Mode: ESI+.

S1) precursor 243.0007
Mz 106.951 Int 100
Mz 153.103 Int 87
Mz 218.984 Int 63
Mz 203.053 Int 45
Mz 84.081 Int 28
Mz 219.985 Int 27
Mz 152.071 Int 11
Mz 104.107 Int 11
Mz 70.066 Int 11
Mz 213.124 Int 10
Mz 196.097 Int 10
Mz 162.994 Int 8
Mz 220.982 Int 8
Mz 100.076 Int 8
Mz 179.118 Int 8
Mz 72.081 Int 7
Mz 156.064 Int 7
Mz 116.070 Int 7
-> Unassigned. Retention 15 s.

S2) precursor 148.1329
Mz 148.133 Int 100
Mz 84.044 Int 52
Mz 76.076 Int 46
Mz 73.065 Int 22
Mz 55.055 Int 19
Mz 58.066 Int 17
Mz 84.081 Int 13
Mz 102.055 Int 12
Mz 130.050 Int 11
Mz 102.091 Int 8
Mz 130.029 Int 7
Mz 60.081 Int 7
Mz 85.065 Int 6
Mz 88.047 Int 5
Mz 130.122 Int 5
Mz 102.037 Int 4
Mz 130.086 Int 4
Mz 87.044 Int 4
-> Likely formula C7H17NO2 ([M+H]+, ion C7H18NO2+). Estimated probability 0.96. Retention 19 s.
Assigned peaks: m/z 148.133 C7H18NO2+ (precursor); m/z 130.122 C7H16NO+ (H2O lost); m/z 102.091 C5H12NO+ (C2H6O lost); m/z 85.065 C5H9O+ (C2H9NO lost); m/z 84.081 C5H10N+ (C2H8O2 lost); m/z 76.076 C3H10NO+ (C4H8O lost); m/z 73.065 C4H9O+ (C3H9NO lost); m/z 60.081 C3H10N+ (C4H8O2 lost); m/z 58.066 C3H8N+ (C4H10O2 lost); m/z 55.055 C4H7+ (C3H11NO2 lost)
Ranked candidates for C7H17NO2 [M+H]+: 4-(3-hydroxypropylamino)butan-1-ol, OCCCCNCCCO (0.32); 3-(3-hydroxypropylamino)butan-1-ol, CC(CCO)NCCCO (0.03); something else (0.65)

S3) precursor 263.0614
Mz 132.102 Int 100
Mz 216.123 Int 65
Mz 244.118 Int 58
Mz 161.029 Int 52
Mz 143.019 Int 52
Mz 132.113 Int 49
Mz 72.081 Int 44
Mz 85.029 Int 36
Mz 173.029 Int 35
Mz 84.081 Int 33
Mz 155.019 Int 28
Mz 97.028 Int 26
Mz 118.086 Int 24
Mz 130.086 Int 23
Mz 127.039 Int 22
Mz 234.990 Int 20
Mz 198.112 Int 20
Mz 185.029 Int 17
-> No annotation. Retention 19 s.

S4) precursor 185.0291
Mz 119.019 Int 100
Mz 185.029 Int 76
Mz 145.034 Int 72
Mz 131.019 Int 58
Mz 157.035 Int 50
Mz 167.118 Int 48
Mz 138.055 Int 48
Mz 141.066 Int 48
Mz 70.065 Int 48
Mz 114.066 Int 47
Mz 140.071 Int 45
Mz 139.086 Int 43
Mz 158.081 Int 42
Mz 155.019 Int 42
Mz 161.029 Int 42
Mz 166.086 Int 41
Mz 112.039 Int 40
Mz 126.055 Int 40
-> Precursor loses CO to 157.035, CH2O to 155.019. Retention 20 s.

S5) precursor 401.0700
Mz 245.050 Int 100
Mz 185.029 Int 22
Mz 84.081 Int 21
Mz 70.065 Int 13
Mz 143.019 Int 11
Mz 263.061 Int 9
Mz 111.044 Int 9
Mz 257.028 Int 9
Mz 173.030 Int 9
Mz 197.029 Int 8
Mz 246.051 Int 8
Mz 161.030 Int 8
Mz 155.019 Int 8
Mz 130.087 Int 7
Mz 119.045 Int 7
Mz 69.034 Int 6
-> Fragments with one fitting formula: 130.087 C6H12NO2+, 111.044 C6H7O2+, 84.081 C5H10N+, 70.065 C4H8N+, 69.034 C4H5O+. Commonly read as 84.081 (lysine or pipecolate immonium), though other structures fit. Candidate ion formulas, none certain: C10H18N4O11P+ (95% of fragment height). Retention 21 s.

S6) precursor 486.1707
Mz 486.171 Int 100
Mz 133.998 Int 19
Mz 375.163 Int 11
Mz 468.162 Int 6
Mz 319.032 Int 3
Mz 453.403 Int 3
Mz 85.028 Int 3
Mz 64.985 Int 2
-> Precursor loses H2O to 468.162. Fragments with one fitting formula: 85.028 C4H5O2+. Retention 23 s.

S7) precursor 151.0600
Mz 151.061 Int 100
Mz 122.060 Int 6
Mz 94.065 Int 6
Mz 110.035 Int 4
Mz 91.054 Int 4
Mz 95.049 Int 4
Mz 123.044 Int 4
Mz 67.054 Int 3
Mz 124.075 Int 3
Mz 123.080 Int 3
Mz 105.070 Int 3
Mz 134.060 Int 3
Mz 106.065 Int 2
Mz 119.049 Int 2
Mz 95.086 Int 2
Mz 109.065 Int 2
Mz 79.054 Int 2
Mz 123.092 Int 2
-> Fragments with one fitting formula: 110.035 C4H4N3O+. Retention 25 s.

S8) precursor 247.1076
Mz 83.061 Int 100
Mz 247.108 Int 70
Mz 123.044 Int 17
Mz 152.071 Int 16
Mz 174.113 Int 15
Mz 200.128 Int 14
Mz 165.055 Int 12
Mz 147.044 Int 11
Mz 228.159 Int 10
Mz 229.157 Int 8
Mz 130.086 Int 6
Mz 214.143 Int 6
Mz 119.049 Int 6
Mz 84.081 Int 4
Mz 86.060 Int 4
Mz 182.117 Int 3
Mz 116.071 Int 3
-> Likely formula C13H14N2O3 ([M+H]+, ion C13H15N2O3+). Estimated probability 0.84. Retention 31 s.
Assigned peaks: m/z 247.108 C13H15N2O3+ (precursor); m/z 165.055 C9H9O3+ (C4H6N2 lost); m/z 152.071 C8H10NO2+ (C5H5NO lost); m/z 147.044 C9H7O2+; m/z 123.044 C7H7O2+; m/z 119.049 C8H7O+; m/z 83.061 C4H7N2+
Ranked candidates for C13H14N2O3 [M+H]+: Cc1nccn1C(Cc1ccc(O)cc1)C(=O)O (in silico) (0.13); something else (0.87)

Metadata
Organism or sample type: Homo sapiens
Mass spectrometer: Q Exactive
Preparation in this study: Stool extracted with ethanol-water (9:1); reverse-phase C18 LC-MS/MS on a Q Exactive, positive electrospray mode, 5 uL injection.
Extract: ethanol-water (9:1)
Method: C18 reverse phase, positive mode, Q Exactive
Treatment: sleep restriction/sleep loss
Material: stool
Time: visit 2
Title: ONR Primary - Stool
Accession: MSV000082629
